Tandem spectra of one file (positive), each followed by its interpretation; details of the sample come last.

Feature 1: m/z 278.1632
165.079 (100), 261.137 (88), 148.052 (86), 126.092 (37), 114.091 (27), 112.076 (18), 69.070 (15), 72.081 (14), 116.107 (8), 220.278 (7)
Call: Neutral losses: NH3 to 261.137. By mass alone: 126.092 C7H12NO+, 116.107 C6H14NO+, 114.091 C6H12NO+, 112.076 C6H10NO+, 72.081 C4H10N+, 69.070 C5H9+. Tentative formulas, best first: C13H25KN3O+ (score 0.08, explains 79%). Elutes at 78 s.

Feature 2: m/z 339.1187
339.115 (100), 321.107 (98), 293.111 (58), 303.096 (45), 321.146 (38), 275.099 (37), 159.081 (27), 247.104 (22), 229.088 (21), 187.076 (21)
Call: By mass alone: 159.081 C11H11O+. Elutes at 86 s.

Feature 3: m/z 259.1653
259.165 (100, C12H23N2O4+ (precursor)), 114.092 (47, C6H12NO+), 241.155 (29, C12H21N2O3+ (H2O lost)), 96.081 (20, C6H10N+), 69.071 (11, C5H9+), 115.076 (7, C6H11O2+), 112.076 (7, C6H10NO+), 97.065 (6, C6H9O+), 128.070 (5, C6H10NO2+), 100.076 (5, C5H10NO+)
Call: Likely formula C12H22N2O4 ([M+H]+, ion C12H23N2O4+). This scan alone may not settle the call. Elutes at 86 s.

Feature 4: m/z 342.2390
342.238 (100, C17H32N3O4+ (precursor)), 114.092 (93, C6H12NO+), 229.155 (59, C11H21N2O3+), 212.128 (38, C11H18NO3+), 84.081 (33, C5H10N+), 74.097 (30, C4H12N+), 325.212 (30), 278.103 (24), 227.175 (23, C12H23N2O2+), 324.107 (21)
Call: Likely formula C17H31N3O4 ([M+H]+, ion C17H32N3O4+). Elutes at 90 s.

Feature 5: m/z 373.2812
114.092 (100, C6H12NO+), 244.202 (62, C12H26N3O2+), 373.283 (49, C18H37N4O4+ (precursor)), 227.175 (42, C12H23N2O2+), 131.118 (30, C6H15N2O+), 208.133 (20), 355.271 (18, C18H35N4O3+ (H2O lost)), 338.244 (16), 96.081 (16, C6H10N+), 112.076 (12, C6H10NO+)
Call: Likely formula C18H36N4O4 ([M+H]+, ion C18H37N4O4+). Elutes at 91 s.

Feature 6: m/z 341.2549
244.202 (100, C12H26N3O2+ (C5H7NO lost)), 114.092 (48, C6H12NO+), 227.175 (44, C12H23N2O2+), 131.118 (27, C6H15N2O+), 341.253 (11, C17H33N4O3+ (precursor)), 70.066 (6, C4H8N+), 96.081 (5, C6H10N+), 98.060 (5, C5H8NO+), 323.126 (4)
Call: Likely formula C17H32N4O3 ([M+H]+, ion C17H33N4O3+). Elutes at 92 s.

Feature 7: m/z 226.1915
226.192 (100, C12H24N3O+ (precursor)), 96.081 (15, C6H10N+), 114.092 (15, C6H12NO+), 113.108 (6, C6H13N2+), 69.071 (2, C5H9+), 72.082 (2, C4H10N+), 208.096 (2), 180.102 (2), 71.086 (2, C5H11+), 97.065 (1, C6H9O+)
Call: Likely formula C12H23N3O ([M+H]+, ion C12H24N3O+). Elutes at 93 s.

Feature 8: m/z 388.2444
131.118 (100, C6H15N2O+), 130.086 (91, C6H12NO2+), 112.076 (81, C6H10NO+), 114.092 (78, C6H12NO+), 243.170 (54, C12H23N2O3+), 96.081 (16, C6H10N+), 69.071 (15, C5H9+), 208.133 (14, C12H18NO2+), 74.097 (8, C4H12N+), 95.049 (6, C6H7O+)
Call: Ion formula probably C18H34N3O6+. Elutes at 93 s.

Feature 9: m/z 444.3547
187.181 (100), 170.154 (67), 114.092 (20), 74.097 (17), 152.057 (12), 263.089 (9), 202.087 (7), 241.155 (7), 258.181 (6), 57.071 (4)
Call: By mass alone: 170.154 C10H20NO+, 114.092 C6H12NO+, 74.097 C4H12N+. Elutes at 94 s.

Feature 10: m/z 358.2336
114.092 (100, C6H12NO+), 244.202 (59, C12H26N3O2+), 227.175 (53, C12H23N2O2+), 340.223 (47), 99.092 (42, C5H11N2+), 195.150 (34, C11H19N2O+), 131.118 (33, C6H15N2O+), 358.232 (32, C17H32N3O5+ (precursor)), 74.097 (26, C4H12N+), 96.081 (26, C6H10N+)
Call: Likely formula C17H31N3O5 ([M+H]+, ion C17H32N3O5+). Elutes at 94 s.

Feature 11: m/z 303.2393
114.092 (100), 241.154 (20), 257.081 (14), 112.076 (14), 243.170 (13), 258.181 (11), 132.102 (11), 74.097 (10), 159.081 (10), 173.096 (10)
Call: By mass alone: 114.092 C6H12NO+, 112.076 C6H10NO+, 74.097 C4H12N+. Elutes at 96 s.

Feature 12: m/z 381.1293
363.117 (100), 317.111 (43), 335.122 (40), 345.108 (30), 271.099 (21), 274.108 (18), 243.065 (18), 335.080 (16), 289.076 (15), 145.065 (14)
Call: Neutral losses: 2 H2O to 345.108. Elutes at 97 s.

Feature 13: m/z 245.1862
114.092 (100, C6H12NO+), 228.160 (73, C12H22NO3+ (NH3 lost)), 245.187 (45, C12H25N2O3+ (precursor)), 132.102 (31, C6H14NO2+), 96.081 (19, C6H10N+), 227.175 (13, C12H23N2O2+ (H2O lost)), 115.076 (13, C6H11O2+), 69.071 (11, C5H9+), 100.076 (10, C5H10NO+), 210.113 (9)
Call: [M+H]+ of C12H24N2O3, probably N-(6-aminohexanoyl)-6-aminohexanoic acid, NCCCCCC(=O)NCCCCCC(=O)O. Likely class: Fatty Acyls. Elutes at 98 s.
Possible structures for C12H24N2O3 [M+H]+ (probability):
- N-(6-aminohexanoyl)-6-aminohexanoic acid, NCCCCCC(=O)NCCCCCC(=O)O (73%)
- none of these (27%)

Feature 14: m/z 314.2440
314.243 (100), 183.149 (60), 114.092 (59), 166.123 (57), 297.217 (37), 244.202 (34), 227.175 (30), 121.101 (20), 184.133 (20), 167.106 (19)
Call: Neutral losses: NH3 to 297.217. By mass alone: 121.101 C9H13+, 114.092 C6H12NO+. Elutes at 98 s.

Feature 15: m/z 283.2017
152.107 (100, C9H14NO+), 283.203 (36, C15H27N2O3+ (precursor)), 265.191 (25), 268.978 (15), 109.102 (4, C8H13+), 265.119 (4), 67.055 (4, C5H7+), 134.096 (4), 237.124 (4)
Call: Likely formula C15H26N2O3 ([M+H]+, ion C15H27N2O3+). Elutes at 99 s.

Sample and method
Source given for the study: environmental samples
Instrument: Q Exactive HF
Study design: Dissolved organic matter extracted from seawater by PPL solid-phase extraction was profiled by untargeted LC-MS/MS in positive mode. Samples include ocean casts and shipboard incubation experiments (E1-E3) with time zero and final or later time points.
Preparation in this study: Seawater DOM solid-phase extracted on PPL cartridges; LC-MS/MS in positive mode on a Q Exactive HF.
Material: seawater dissolved organic matter
Method: LC-MS/MS positive mode, Q Exactive HF
Extract: PPL solid-phase extraction
Setting: incubation experiment E1
Title: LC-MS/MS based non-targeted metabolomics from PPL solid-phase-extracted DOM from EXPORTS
